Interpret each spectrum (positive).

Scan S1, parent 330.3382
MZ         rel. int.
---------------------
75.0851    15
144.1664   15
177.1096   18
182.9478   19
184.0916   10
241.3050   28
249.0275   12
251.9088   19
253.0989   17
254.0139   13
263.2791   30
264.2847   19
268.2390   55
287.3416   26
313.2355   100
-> Tentative composition C20H44NO2+. Much of the strong signal is not assigned to this ion. Retention time: 1428 s.

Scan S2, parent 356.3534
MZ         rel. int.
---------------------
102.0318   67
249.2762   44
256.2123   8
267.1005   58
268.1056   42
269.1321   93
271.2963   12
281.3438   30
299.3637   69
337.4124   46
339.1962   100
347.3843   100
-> Tentative composition C22H46NO2+. Much of the strong signal is not assigned to this ion. Retention time: 1434 s.

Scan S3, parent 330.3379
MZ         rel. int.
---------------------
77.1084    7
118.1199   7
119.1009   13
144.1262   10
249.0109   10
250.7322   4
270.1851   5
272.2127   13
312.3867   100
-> Likely formula C20H40O2 ([M+NH4]+, ion C20H44NO2+). Much of the strong signal is not assigned to this ion. Retention time: 1436 s.

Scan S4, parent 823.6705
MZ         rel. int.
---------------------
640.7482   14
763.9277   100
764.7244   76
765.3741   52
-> Ion formula C46H93N2NaO6P+; adduct and structure open. A better scan would help confirm this. Much of the strong signal is not assigned to this ion. Retention time: 1437 s.

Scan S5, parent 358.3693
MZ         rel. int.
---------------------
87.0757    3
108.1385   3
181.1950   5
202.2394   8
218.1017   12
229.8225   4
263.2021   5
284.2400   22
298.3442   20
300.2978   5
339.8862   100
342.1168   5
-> Ion formula C22H48NO2+; adduct and structure open. Much of the strong signal is not assigned to this ion. Retention time: 1438 s.

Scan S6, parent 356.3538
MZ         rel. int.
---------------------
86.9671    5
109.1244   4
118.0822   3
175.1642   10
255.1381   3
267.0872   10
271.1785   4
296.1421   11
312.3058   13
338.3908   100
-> Ion formula C22H46NO2+; adduct and structure open. Much of the strong signal is not assigned to this ion. Retention time: 1443 s.

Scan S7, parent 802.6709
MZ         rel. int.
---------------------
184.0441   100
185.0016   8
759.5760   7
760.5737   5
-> Tentative composition C46H93NO7P+. A better scan would help confirm this. Retention time: 1445 s.

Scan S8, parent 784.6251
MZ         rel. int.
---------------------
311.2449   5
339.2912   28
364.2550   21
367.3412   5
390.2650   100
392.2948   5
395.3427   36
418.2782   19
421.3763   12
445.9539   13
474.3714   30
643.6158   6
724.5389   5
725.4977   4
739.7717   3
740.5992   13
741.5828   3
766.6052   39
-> Likely formula C45H86NO7P ([M+H]+, ion C45H87NO7P+). Likely class: Glycerophospholipids. Retention time: 1446 s.
Annotated peaks: 339.2912 C21H39O3+; 390.2650 C23H36NO4+; 392.2948 C20H43NO4P+; 474.3714 C26H53NO4P+; 740.5992 C43H83NO6P+ (loss of C2H4O)

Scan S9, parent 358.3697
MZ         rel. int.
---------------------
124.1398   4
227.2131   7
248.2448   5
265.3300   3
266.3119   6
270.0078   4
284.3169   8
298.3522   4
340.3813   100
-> Tentative composition C22H48NO2+. A better scan would help confirm this. Retention time: 1448 s.

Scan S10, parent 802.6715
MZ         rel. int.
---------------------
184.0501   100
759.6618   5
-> Tentative composition C46H93NO7P+. A better scan would help confirm this. Retention time: 1450 s.

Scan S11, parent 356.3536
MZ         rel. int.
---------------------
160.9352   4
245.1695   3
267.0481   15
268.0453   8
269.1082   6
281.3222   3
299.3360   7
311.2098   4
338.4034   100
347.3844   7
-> Ion formula C22H46NO2+; adduct and structure open. Much of the strong signal is not assigned to this ion. Retention time: 1452 s.

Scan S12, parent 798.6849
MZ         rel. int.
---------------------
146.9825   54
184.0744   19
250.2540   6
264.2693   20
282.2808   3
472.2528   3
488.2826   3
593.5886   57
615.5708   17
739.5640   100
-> Tentative composition C47H92NO8+. A better scan would help confirm this. Retention time: 1452 s.

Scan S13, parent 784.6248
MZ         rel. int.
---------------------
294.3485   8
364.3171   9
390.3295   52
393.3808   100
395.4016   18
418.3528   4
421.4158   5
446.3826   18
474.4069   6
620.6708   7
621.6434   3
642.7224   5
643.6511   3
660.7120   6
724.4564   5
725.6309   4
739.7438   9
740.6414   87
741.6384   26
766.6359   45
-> Tentative composition C45H87NO7P+. Much of the strong signal is not assigned to this ion. Retention time: 1454 s.

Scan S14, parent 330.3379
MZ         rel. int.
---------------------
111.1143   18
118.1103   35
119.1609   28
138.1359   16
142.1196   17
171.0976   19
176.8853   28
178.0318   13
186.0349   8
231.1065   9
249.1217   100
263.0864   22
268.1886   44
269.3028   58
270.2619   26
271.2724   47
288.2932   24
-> Tentative composition C20H44NO2+. Much of the strong signal is not assigned to this ion. Retention time: 1454 s.

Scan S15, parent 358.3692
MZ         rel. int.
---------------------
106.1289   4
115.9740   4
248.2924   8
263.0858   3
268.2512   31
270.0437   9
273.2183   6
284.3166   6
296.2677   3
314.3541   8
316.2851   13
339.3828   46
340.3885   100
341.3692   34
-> Tentative composition C22H48NO2+. Much of the strong signal is not assigned to this ion. Retention time: 1456 s.

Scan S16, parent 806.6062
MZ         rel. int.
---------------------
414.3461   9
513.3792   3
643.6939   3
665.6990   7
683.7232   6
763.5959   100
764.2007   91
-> Tentative composition C45H86NNaO7P+. This ion alone may not settle the call. Retention time: 1457 s.

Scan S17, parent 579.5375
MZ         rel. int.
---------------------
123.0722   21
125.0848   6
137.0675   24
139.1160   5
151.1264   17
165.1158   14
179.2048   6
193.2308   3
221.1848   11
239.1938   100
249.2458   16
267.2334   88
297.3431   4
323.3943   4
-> Ion formula C37H71O4+; adduct and structure open. A better scan would help confirm this. Much of the strong signal is not assigned to this ion. Retention time: 1460 s.

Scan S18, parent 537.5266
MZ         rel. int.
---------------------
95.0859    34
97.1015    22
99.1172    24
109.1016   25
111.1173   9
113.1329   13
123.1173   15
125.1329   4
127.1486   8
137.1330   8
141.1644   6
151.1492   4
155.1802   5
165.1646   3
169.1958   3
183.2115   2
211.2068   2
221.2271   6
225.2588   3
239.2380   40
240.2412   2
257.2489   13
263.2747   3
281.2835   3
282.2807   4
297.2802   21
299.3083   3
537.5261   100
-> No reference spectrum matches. Tentative formulas, best first: C35H69O3+ 0.89. The first would be C35H68O3 as [M+H]+. If C35H69O3+: main product ions: 297.2802 C19H37O2+, 263.2747 C19H35+, 257.2489 C16H33O2+, 239.2380 C16H31O+, 225.2588 C16H33+, 221.2271 C16H29+, 211.2068 C14H27O+, 183.2115 C13H27+, 169.1958 C12H25+, 165.1646 C12H21+, 155.1802 C11H23+, 151.1492 C11H19+, 141.1644 C10H21+, 137.1330 C10H17+, 127.1486 C9H19+, 125.1329 C9H17+, 123.1173 C9H15+, 113.1329 C8H17+, 111.1173 C8H15+, 109.1016 C8H13+, 99.1172 C7H15+, 97.1015 C7H13+, 95.0859 C7H11+. Retention time: 1460 s.

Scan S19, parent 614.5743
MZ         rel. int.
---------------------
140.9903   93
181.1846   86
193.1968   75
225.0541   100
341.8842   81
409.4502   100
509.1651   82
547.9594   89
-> Tentative composition C37H76NO5+. Retention time: 1462 s.

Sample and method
Organism: Homo sapiens
MS platform: LTQ Orbitrap Velos
Preparation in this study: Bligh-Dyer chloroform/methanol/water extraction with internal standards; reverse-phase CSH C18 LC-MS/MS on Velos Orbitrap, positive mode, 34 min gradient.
Time: 48 h
Strain: HEK293T
Treatment: viral protein S plasmid
Material: cells
Dataset: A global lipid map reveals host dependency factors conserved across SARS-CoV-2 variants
